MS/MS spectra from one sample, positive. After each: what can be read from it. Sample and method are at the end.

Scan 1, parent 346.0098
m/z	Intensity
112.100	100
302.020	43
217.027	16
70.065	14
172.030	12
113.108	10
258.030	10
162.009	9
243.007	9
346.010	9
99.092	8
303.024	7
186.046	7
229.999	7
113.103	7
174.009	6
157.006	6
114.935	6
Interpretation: Mass differences fit CO2 to 302.020. Low-mass fragments fit 113.108 C6H13N2+, 99.092 C5H11N2+, 70.065 C4H8N+. Eluted at 278 s.

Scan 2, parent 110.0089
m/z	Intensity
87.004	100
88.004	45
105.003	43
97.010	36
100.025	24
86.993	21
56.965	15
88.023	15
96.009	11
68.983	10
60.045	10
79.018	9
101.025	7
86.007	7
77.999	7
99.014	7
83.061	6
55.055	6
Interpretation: Likely magnesium adduct ion: MgC3H4NO2+. Eluted at 277 s.

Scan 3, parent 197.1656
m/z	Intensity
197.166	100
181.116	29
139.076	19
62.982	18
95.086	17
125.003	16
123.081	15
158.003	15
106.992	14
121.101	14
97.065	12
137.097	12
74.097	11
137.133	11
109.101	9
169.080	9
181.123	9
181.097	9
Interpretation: Ion formula probably C11H21N2O+. This spectrum alone may not be enough to confirm it. Eluted at 277 s.

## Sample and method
Species: Rattus norvegicus
MS platform: Q Exactive
Sex: male
Project: Nicotine Feeding Response Metabolomics
Keywords: nicotine, untargetted metabolomics
MassIVE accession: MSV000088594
